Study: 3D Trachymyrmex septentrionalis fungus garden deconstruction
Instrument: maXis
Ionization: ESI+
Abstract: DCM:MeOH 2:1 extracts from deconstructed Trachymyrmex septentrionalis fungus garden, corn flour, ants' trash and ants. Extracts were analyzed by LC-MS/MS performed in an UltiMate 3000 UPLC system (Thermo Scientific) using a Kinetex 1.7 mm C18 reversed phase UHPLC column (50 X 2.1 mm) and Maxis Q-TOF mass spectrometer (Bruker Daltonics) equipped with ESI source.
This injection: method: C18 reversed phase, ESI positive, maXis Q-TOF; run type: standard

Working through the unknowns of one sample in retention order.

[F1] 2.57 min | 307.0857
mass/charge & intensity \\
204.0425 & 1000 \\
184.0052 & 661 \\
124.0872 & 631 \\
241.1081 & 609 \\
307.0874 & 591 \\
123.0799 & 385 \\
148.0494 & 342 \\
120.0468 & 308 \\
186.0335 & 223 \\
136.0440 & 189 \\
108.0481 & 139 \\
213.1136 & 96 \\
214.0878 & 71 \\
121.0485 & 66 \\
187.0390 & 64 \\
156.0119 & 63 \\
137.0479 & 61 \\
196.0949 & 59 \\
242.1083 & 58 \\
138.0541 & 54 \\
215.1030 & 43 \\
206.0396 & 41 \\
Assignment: Likely Cc1cc(C)nc(NS(=O)(=O)c2ccc(NC=O)cc2)n1 (C13H14N4O3S, [M+H]+). Likely class: Benzene and substituted derivatives.
Candidates for C13H14N4O3S [M+H]+, with the chance of each: Cc1cc(C)nc(NS(=O)(=O)c2ccc(NC=O)cc2)n1: 71%; something else: 29%
Peak formulas, by exact mass: 108.0481 = C3H10NOS+; 124.0872 = C6H10N3+ (piece *Nc1nc(C)cc(C)n1); 136.0440 = C4H10NO2S+; 156.0119 = C6H6NO2S+; 184.0052 = C5H4N4O2S+•; 186.0335 = C6H8N3O2S+ (piece *S(=O)(=O)Nc1nc(C)cc(C)n1); 204.0425 = C9H6N3O3+; 206.0396 = C9H8N3OS+; 213.1136 = C12H13N4+; 241.1081 = C13H13N4O+; 307.0874 = C13H15N4O3S+ (precursor)

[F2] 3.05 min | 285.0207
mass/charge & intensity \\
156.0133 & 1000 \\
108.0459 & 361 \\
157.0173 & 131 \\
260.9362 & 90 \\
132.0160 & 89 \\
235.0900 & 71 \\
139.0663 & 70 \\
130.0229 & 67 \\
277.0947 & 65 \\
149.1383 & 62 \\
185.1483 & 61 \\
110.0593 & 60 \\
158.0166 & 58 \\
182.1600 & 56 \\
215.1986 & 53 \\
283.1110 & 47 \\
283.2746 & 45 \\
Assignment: The ion is C10H10ClN4O2S+.

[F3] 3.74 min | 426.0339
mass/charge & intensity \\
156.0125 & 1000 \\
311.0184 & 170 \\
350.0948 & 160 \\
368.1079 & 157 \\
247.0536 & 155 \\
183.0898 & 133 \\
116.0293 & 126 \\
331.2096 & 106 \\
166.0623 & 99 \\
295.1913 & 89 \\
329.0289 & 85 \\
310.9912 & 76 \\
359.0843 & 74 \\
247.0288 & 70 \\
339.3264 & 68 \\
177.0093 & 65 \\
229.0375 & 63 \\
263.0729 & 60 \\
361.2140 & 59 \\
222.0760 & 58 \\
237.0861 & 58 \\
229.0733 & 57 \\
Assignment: Likely formula C15H15N5O4S3 ([M+H]+, ion C15H16N5O4S3+). Likely class: Benzene and substituted derivatives. This scan alone may not settle the call.
Candidates for C15H15N5O4S3 [M+H]+, with the chance of each: Cc1nnc(NS(=O)(=O)c2ccc(NS(=O)(=O)c3ccc(N)cc3)cc2)s1 (in silico): 20%; something else: 80%
Peak formulas, by exact mass: 156.0125 = C6H6NO2S+; 166.0623 = C7H8N3O2+; 183.0898 = C9H13NO3+•; 222.0760 = C11H12NO4+; 229.0733 = C11H9N4O2+; 247.0536 = C12H11N2O2S+; 310.9912 = C10H7N4O4S2+; 350.0948 = C14H16N5O4S+

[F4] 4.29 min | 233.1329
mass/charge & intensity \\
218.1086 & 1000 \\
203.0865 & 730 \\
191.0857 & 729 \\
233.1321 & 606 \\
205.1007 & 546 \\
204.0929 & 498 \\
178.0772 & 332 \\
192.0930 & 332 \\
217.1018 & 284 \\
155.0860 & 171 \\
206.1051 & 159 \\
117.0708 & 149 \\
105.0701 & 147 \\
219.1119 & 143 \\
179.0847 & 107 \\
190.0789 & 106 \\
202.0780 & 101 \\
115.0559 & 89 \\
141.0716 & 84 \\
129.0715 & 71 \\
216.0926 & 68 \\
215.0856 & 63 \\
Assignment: The ion is C18H17+. Likely class: Dibenzocycloheptenes. This scan alone may not settle the call.
Peak formulas, by exact mass: 105.0701 = C8H9+; 117.0708 = C9H9+; 155.0860 = C12H11+; 178.0772 = C14H10+•; 190.0789 = C15H10+•; 191.0857 = C15H11+; 192.0930 = C15H12+•; 203.0865 = C16H11+; 204.0929 = C16H12+•; 205.1007 = C16H13+; 217.1018 = C17H13+; 218.1086 = C17H14+•; 233.1321 = C18H17+ (precursor)

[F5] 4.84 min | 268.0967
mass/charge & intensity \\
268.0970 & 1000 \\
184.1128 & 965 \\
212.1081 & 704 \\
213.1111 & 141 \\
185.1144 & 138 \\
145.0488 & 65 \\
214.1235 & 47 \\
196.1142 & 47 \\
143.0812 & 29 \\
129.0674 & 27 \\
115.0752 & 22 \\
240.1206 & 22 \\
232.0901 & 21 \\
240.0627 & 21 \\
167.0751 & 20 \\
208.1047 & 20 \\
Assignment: Best ion formula, uncertain: C16H14NO3+. Another ion of the same compound would help confirm this.
Peak formulas, by exact mass: 184.1128 = C13H14N+; 212.1081 = C14H14NO+; 268.0970 = C16H14NO3+ (precursor)

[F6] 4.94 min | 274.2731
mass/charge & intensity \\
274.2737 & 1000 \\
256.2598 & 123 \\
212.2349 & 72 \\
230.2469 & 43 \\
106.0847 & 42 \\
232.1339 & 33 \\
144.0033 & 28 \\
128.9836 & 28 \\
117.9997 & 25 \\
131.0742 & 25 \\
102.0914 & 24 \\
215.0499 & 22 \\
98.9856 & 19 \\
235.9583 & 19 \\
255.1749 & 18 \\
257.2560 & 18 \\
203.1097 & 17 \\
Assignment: Likely formula C16H35NO2 ([M+H]+, ion C16H36NO2+).

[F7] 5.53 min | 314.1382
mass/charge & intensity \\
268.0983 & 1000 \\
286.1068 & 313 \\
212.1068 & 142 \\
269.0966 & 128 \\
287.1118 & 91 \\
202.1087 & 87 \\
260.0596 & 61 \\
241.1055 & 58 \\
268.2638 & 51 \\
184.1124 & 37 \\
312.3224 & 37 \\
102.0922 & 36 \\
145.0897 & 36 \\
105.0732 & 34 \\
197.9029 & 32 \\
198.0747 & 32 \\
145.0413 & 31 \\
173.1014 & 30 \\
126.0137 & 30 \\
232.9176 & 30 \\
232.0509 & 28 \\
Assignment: Likely Coumarin 314, CCOC(=O)c1cc2cc3c4c(c2oc1=O)CCCN4CCC3 (C18H19NO4, [M+H]+). Likely class: Coumarins and derivatives.
Candidates for C18H19NO4 [M+H]+, with the chance of each: Coumarin 314, CCOC(=O)c1cc2cc3c4c(c2oc1=O)CCCN4CCC3: 86%; something else: 14%
Peak formulas, by exact mass: 212.1068 = C14H14NO+; 268.0983 = C16H14NO3+; 286.1068 = C16H16NO4+

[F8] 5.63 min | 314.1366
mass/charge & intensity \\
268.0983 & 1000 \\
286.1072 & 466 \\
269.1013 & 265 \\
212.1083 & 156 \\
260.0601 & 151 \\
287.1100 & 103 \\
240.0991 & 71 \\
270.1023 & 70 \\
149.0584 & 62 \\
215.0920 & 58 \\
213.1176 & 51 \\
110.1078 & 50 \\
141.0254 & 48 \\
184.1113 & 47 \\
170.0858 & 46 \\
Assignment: Likely formula C18H19NO4 ([M+H]+, ion C18H20NO4+). This scan alone may not settle the call.
Candidates for C18H19NO4 [M+H]+, with the chance of each: Coumarin 314, CCOC(=O)c1cc2cc3c4c(c2oc1=O)CCCN4CCC3: 39%; ethyl N-benzoyl-tyrosinate, CCOC(=O)C(Cc1ccc(O)cc1)NC(=O)c1ccccc1: 4%; ethyl 2-benzamido-2-(2,6-dimethylpyran-4-ylidene)acetate, CCOC(=O)C(NC(=O)c1ccccc1)=C1C=C(C)OC(C)=C1: 3%; something else: 54%
Peak formulas, by exact mass: 212.1083 = C14H14NO+; 268.0983 = C16H14NO3+; 286.1072 = C16H16NO4+

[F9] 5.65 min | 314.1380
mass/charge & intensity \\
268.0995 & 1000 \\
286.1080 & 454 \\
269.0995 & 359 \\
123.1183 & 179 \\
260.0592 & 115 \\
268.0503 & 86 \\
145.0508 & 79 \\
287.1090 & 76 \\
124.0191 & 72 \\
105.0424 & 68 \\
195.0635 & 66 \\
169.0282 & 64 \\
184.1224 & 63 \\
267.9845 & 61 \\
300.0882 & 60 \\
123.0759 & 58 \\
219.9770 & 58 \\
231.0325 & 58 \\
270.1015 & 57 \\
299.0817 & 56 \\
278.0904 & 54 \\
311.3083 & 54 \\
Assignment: Likely formula C18H19NO4 ([M+H]+, ion C18H20NO4+). This scan alone may not settle the call.
Candidates for C18H19NO4 [M+H]+, with the chance of each: Coumarin 314, CCOC(=O)c1cc2cc3c4c(c2oc1=O)CCCN4CCC3: 43%; ethyl N-benzoyl-tyrosinate, CCOC(=O)C(Cc1ccc(O)cc1)NC(=O)c1ccccc1: 4%; ethyl 2-benzamido-2-(2,6-dimethylpyran-4-ylidene)acetate, CCOC(=O)C(NC(=O)c1ccccc1)=C1C=C(C)OC(C)=C1: 3%; something else: 50%
Peak formulas, by exact mass: 123.1183 = C9H15+; 145.0508 = C6H9O4+; 268.0995 = C16H14NO3+; 286.1080 = C16H16NO4+

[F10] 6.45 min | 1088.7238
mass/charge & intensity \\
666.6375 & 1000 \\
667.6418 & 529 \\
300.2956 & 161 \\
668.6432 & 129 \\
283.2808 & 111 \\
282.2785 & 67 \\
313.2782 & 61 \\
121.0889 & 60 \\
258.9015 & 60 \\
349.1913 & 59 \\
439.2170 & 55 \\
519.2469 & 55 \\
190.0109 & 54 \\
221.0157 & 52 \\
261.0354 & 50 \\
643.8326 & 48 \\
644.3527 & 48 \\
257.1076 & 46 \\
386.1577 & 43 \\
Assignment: Best ion formula, uncertain: C54H107NO18P+. Likely class: Sphingolipids.
Candidates for C54H106NO18P [M+H]+, with the chance of each: MIPC t18:0/24:0, CCCCCCCCCCCCCCCCCCCCCCC(O)C(=O)NC(COP(=O)(O)OC1C(O)C(O)C(O)C(O)C1OC1OC(CO)C(O)C(O)C1O)C(O)C(O)CCCCCCCCCCCCCC: 15%; something else: 85%
Peak formulas, by exact mass: 190.0109 = C2H9NO7P+; 282.2785 = C18H36NO+; 439.2170 = C19H35O11+; 644.3527 = C28H54NO15+

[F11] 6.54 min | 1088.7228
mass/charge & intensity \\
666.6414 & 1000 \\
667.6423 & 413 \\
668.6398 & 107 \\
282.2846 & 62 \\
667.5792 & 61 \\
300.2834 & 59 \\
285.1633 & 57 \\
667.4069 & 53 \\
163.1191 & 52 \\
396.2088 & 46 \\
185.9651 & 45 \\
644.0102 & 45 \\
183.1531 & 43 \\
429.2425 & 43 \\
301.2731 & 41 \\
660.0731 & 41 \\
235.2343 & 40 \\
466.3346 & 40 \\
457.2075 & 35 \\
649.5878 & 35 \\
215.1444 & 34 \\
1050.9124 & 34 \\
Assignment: Best ion formula, uncertain: C54H107NO18P+. Likely class: Sphingolipids.
Candidates for C54H106NO18P [M+H]+, with the chance of each: MIPC t18:0/24:0, CCCCCCCCCCCCCCCCCCCCCCC(O)C(=O)NC(COP(=O)(O)OC1C(O)C(O)C(O)C(O)C1OC1OC(CO)C(O)C(O)C1O)C(O)C(O)CCCCCCCCCCCCCC: 15%; something else: 85%
Peak formulas, by exact mass: 301.2731 = C18H37O3+; 666.6414 = C42H84NO4+; 667.4069 = C29H64O14P+; 667.5792 = C41H80O4P+

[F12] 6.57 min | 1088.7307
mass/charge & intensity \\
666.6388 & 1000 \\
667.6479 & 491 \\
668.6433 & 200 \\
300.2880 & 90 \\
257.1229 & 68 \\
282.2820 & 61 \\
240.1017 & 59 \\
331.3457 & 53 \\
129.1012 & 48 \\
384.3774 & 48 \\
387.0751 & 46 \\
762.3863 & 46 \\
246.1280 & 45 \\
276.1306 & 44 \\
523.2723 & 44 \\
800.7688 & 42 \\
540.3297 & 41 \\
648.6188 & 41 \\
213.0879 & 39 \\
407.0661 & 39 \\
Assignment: Best ion formula, uncertain: C54H107NO18P+. Likely class: Sphingolipids.
Candidates for C54H106NO18P [M+H]+, with the chance of each: MIPC t18:0/24:0, CCCCCCCCCCCCCCCCCCCCCCC(O)C(=O)NC(COP(=O)(O)OC1C(O)C(O)C(O)C(O)C1OC1OC(CO)C(O)C(O)C1O)C(O)C(O)CCCCCCCCCCCCCC: 15%; something else: 85%
Peak formulas, by exact mass: 246.1280 = C18H16N+; 257.1229 = C9H21O8+; 282.2820 = C18H36NO+; 666.6388 = C42H84NO4+

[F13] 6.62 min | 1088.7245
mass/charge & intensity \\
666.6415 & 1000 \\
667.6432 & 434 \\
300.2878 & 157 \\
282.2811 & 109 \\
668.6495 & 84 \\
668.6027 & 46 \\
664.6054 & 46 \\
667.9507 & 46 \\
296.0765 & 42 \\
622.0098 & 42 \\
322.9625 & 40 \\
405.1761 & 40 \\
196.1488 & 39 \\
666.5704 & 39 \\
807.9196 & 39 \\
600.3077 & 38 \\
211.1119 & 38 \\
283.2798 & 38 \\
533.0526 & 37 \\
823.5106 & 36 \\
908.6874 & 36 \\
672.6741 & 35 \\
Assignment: Best ion formula, uncertain: C54H107NO18P+. Likely class: Sphingolipids.
Candidates for C54H106NO18P [M+H]+, with the chance of each: MIPC t18:0/24:0, CCCCCCCCCCCCCCCCCCCCCCC(O)C(=O)NC(COP(=O)(O)OC1C(O)C(O)C(O)C(O)C1OC1OC(CO)C(O)C(O)C1O)C(O)C(O)CCCCCCCCCCCCCC: 15%; something else: 85%
Peak formulas, by exact mass: 282.2811 = C18H36NO+; 664.6054 = C38H83NO5P+; 666.6415 = C42H84NO4+

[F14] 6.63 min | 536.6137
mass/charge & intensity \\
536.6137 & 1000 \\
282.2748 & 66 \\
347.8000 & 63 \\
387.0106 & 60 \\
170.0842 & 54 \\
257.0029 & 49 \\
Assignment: Best ion formula, uncertain: C37H78N+. This scan alone may not settle the call.

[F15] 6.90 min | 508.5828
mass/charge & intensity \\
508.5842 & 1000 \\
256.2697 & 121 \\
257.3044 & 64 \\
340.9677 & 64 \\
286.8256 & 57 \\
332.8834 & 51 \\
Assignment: Best ion formula, uncertain: C35H74N+. This scan alone may not settle the call.
